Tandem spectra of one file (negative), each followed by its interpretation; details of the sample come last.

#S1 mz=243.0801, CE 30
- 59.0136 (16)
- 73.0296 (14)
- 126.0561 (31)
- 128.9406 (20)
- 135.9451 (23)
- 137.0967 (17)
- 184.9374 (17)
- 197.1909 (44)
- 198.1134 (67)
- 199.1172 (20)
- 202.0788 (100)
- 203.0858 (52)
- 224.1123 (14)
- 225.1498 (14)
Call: Small ions: 137.0967 C9H13O-, 126.0561 C6H8NO2-, 73.0296 C3H5O2-, 59.0136 C2H3O2-. RT 9.4 min.

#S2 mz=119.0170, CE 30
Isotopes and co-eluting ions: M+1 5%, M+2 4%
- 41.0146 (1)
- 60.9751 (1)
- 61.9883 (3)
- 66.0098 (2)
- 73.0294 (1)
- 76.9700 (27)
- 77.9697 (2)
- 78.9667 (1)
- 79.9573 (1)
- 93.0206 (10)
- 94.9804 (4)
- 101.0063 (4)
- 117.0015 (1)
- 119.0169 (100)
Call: Losses from the precursor: H2O to 101.0063, C3H6 to 76.9700. Small ions: 73.0294 C3H5O2-. RT 9.4 min.

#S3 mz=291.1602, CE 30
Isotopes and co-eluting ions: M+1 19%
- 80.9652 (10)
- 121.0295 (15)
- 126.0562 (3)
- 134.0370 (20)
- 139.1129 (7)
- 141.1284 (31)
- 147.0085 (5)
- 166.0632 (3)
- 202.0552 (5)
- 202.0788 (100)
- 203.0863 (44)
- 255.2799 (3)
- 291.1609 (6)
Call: Likely formula C17H24O4 ([M-H]-, ion C17H23O4-). Likely class: Benzene and substituted derivatives. RT 9.4 min.
Peaks: m/z 121.0295 C7H5O2- | m/z 134.0370 C8H6O2-• | m/z 139.1129 C9H15O- | m/z 141.1284 C9H17O- | m/z 291.1609 C17H23O4- precursor
Candidates for C17H24O4 [M-H]-, with the chance of each: monoisononyl phthalate, CC(C)CCCCCCOC(=O)c1ccccc1C(=O)O, p=0.20 | 2-nonoxycarbonylbenzoic acid, CCCCCCCCCOC(=O)c1ccccc1C(=O)O, p=0.07 | other, p=0.73

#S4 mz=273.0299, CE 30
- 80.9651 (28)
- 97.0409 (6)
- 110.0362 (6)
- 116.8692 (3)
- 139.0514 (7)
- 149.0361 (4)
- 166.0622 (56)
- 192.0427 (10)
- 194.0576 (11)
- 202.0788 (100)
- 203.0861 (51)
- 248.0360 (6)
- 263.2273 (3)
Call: Tentative composition C8H9N4O5S-. Much of the strong signal is not assigned to this ion. RT 9.4 min.

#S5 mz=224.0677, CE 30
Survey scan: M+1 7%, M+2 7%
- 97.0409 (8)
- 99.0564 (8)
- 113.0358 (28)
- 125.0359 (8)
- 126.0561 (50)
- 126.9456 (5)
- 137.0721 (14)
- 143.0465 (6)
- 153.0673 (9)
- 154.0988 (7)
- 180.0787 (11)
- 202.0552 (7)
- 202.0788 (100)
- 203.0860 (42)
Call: Tentative composition C9H10N3O4-. Much of the strong signal is not assigned to this ion. RT 9.4 min.

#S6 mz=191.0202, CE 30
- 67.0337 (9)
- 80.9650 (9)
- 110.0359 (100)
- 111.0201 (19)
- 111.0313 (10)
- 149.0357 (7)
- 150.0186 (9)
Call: Small ions: 111.0201 C4H3N2O2-, 110.0359 C4H4N3O-. RT 9.4 min.

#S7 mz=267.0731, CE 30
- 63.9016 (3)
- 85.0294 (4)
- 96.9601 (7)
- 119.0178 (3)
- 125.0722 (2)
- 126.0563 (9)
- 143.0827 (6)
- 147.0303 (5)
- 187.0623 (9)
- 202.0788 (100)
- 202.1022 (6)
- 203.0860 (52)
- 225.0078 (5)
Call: Small ions: 147.0303 C5H7O5-, 143.0827 C6H11N2O2-, 126.0563 C6H8NO2-. RT 9.5 min.

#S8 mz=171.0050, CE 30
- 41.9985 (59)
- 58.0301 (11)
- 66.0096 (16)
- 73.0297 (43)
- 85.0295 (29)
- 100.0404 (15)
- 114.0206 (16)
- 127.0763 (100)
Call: Small ions: 73.0297 C3H5O2-. RT 9.5 min.

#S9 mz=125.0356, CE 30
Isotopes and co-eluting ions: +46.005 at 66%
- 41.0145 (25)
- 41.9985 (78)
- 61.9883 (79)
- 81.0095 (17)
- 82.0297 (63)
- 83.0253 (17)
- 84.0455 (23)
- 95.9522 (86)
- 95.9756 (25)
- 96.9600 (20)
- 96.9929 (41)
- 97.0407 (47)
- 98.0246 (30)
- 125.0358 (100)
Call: Composition C5H5N2O2-; not identified further. RT 9.5 min.
Peaks: m/z 41.9985 CNO- (C4H5NO lost) | m/z 81.0095 C3HN2O- (C2H4O lost) | m/z 82.0297 C4H4NO- (HNCO lost) | m/z 83.0253 C3H3N2O- (C2H2O lost) | m/z 97.0407 C4H5N2O- (CO lost) | m/z 98.0246 C4H4NO2- (HCN lost) | m/z 125.0358 C5H5N2O2- precursor

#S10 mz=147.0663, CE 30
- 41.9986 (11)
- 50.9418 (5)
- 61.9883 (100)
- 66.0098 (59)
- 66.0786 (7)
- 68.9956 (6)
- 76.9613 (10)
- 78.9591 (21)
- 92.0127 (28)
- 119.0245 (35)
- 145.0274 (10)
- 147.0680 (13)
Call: Composition C6H11O4-; not identified further. This ion alone may not settle the call. RT 9.5 min.

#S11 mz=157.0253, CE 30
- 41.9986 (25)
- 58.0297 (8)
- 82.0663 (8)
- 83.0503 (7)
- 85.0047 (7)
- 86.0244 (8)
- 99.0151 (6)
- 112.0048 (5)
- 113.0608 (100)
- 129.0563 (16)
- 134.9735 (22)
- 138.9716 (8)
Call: Composition C5H5N2O4-; not identified further. The spectrum may be mixed. RT 9.5 min.

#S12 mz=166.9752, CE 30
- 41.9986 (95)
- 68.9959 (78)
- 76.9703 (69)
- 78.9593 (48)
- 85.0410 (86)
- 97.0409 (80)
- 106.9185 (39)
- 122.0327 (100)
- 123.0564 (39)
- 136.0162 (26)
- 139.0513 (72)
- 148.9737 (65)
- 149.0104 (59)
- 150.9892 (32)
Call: No confident match or formula. RT 9.5 min.

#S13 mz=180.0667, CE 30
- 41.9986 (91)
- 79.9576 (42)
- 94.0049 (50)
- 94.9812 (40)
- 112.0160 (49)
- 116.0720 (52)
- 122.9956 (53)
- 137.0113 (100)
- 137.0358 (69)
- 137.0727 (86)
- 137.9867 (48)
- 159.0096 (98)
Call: Tentative composition C9H10NO3-. A better scan would help confirm this. The spectrum may be mixed. RT 9.5 min.

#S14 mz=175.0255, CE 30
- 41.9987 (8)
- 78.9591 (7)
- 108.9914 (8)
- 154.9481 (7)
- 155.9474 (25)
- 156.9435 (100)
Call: Reads as inorganic or metal-containing ion. RT 9.5 min.

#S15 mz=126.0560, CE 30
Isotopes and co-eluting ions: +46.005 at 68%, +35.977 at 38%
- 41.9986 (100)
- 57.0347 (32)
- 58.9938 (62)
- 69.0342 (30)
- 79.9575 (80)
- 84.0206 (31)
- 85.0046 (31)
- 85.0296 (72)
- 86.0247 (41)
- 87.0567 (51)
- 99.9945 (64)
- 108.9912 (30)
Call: Likely formula C6H9NO2 ([M-H]-, ion C6H8NO2-). Much of the strong signal is not assigned to this ion. RT 9.5 min.

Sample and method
MS platform: Thermo Orbitrap Exploris 120
Run type: pooled QC
This injection: chromatography: HILIC; ACQUITY UPLC BEH Amide (150 x 2.1 mm, 1.7 μm); material: Tumor cells
Title: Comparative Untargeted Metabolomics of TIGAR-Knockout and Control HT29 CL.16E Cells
